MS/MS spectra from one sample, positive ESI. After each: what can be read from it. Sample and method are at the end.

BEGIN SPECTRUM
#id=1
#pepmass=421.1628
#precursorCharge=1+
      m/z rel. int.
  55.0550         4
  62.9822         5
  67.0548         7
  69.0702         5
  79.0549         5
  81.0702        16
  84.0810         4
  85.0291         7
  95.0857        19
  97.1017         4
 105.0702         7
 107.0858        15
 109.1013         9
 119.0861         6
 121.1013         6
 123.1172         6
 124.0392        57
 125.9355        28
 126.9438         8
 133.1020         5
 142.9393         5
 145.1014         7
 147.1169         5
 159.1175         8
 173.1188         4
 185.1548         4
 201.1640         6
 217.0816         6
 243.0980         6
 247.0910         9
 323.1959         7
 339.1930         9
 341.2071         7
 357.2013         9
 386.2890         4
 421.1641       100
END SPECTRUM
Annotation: Losses from the precursor: SO3 to 341.2071. Low-mass fragments fit 147.1169 C11H15+, 145.1014 C11H13+, 124.0392 C6H6NO2+, 123.1172 C9H15+, 121.1013 C9H13+, 119.0861 C9H11+, 109.1013 C8H13+, 107.0858 C8H11+, 105.0702 C8H9+, 97.1017 C7H13+, 95.0857 C7H11+, 84.0810 C5H10N+, 81.0702 C6H9+, 69.0702 C5H9+, 67.0548 C5H7+. No confident formula. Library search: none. RT 4.5 min.

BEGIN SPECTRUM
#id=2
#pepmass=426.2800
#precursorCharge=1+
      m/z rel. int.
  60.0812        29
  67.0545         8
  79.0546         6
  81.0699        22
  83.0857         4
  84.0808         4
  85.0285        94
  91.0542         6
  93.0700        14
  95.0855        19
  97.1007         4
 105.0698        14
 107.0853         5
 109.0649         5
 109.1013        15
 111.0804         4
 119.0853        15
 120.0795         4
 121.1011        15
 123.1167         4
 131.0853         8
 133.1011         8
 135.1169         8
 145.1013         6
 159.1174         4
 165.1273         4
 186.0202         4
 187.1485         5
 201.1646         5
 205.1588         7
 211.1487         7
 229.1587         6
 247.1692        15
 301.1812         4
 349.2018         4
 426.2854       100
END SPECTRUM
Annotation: Low-mass fragments fit 145.1013 C11H13+, 135.1169 C10H15+, 133.1011 C10H13+, 131.0853 C10H11+, 121.1011 C9H13+, 119.0853 C9H11+, 109.1013 C8H13+, 109.0649 C7H9O+, 107.0853 C8H11+, 105.0698 C8H9+, 95.0855 C7H11+, 93.0700 C7H9+, 91.0542 C7H7+, 85.0285 C4H5O2+, 81.0699 C6H9+, 79.0546 C6H7+, 67.0545 C5H7+, 60.0812 C3H10N+. Often a marker: 85.0285 (the acylcarnitine marker); isomers are possible. No confident formula. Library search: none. RT 4.5 min.

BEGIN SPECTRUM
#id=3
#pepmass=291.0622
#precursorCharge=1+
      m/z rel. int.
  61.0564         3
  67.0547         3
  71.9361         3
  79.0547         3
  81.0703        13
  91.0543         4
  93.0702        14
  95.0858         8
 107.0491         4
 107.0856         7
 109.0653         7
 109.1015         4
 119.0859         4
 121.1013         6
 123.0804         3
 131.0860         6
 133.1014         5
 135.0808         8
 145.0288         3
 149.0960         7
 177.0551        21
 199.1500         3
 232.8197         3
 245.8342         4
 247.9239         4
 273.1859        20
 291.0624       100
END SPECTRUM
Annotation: Tentatively Furobufen, O=C(O)CCC(=O)c1ccc2oc3ccccc3c2c1 (C16H12O4, [M+Na]+). RT 4.6 min.

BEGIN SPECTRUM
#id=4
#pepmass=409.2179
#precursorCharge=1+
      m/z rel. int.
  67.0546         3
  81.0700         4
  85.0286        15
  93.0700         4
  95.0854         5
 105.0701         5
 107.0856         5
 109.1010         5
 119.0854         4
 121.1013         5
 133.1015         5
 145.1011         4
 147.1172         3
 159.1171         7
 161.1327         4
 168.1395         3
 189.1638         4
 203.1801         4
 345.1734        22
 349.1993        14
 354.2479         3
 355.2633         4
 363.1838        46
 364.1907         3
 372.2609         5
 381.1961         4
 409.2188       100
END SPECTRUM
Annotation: Low-mass fragments fit 161.1327 C12H17+, 159.1171 C12H15+, 147.1172 C11H15+, 145.1011 C11H13+, 133.1015 C10H13+, 121.1013 C9H13+, 119.0854 C9H11+, 109.1010 C8H13+, 107.0856 C8H11+, 105.0701 C8H9+, 95.0854 C7H11+, 93.0700 C7H9+, 85.0286 C4H5O2+, 81.0700 C6H9+, 67.0546 C5H7+. No confident formula. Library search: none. RT 4.7 min.

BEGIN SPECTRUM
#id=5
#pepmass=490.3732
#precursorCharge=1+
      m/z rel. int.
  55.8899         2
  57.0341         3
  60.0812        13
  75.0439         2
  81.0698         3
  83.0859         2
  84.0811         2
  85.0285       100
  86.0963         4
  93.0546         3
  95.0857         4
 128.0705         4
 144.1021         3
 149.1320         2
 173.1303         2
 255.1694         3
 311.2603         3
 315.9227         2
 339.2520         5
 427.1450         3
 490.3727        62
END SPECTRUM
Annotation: Ion C26H52NO7+, likely [M+H]+ of C26H51NO7; structure open. RT 4.9 min.
Ranked candidates for C26H51NO7 [M+H]+: C[N+](C)(C)CC(CC(=O)[O-])OC(=O)CCCCCCCCCCCCCCCOCC(O)CO (in silico) 15%; none of these 85%
Assigned peaks: 60.0812 = C3H10N+; 85.0285 = C4H5O2+; 86.0963 = C5H12N+; 490.3727 = C26H52NO7+ (precursor)

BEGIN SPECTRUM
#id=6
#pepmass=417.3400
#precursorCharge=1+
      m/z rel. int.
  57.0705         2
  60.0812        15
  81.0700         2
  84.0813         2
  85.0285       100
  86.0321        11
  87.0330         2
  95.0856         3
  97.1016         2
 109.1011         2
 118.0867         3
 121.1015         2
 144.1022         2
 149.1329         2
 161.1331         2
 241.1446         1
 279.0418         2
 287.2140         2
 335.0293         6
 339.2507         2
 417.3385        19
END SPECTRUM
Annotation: Low-mass fragments fit 85.0285 C4H5O2+, 60.0812 C3H10N+. Often a marker: 85.0285 (the acylcarnitine marker); isomers are possible. No confident formula. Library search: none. RT 5.1 min.

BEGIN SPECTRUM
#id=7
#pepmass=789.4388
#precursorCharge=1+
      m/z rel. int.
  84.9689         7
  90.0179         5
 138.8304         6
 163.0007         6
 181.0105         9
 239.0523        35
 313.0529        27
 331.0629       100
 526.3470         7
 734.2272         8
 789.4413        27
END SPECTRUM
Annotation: Ion C41H66NaO13+, likely [M+Na]+ of C41H66O13; structure open. RT 5.2 min.
Assigned peaks: 163.0007 = C6H4NaO4+; 181.0105 = C6H6NaO5+; 239.0523 = C9H12NaO6+; 313.0529 = C11H14NaO9+; 331.0629 = C11H16NaO10+; 789.4413 = C41H66NaO13+ (precursor)

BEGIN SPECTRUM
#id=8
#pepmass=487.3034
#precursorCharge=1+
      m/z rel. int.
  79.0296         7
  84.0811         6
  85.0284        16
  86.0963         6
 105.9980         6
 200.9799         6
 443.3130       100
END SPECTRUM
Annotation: Losses from the precursor: CO2 to 443.3130. Low-mass fragments fit 86.0963 C5H12N+, 85.0284 C4H5O2+, 84.0811 C5H10N+, 79.0296 C4H3N2+. No confident formula. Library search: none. RT 5.3 min.

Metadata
Organism or sample type: Mus musculus
Mass spectrometer: Q Exactive
Preparation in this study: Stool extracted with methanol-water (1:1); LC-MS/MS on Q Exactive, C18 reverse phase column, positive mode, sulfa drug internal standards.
Material: stool
Time: necropsy
Sleep: ad libitum
Treatment: MV
Strain: C57BL/6N
Method: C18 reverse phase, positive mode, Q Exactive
Latitude and longitude as deposited: 42.06 N, 87.67 W
Extract: methanol-water (1:1)
Data set: ONR Primary - Stool
